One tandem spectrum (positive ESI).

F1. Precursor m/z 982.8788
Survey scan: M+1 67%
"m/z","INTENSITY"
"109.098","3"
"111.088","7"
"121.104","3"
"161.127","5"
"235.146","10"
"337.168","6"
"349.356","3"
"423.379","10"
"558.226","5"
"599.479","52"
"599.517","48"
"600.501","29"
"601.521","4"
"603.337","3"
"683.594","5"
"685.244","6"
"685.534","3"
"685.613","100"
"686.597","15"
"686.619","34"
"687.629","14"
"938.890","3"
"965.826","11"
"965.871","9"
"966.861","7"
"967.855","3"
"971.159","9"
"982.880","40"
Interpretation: Composition C63H116NO6+; not identified further. Likely class: Glycerolipids. A better scan would help confirm this. Confidence 0.97. Eluted at 9.9 min. CE 20.
Annotated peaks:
982.880 precursor
687.629 C45H83O4+
685.613 C45H81O4+
683.594 C45H79O4+
600.501 C38H66NO4+

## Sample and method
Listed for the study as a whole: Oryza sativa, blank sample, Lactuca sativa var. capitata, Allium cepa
MS platform: Waters Xevo G2 Q-Tof
Run details: organism: Zea mays subsp. Mays; tissue: seed
Title: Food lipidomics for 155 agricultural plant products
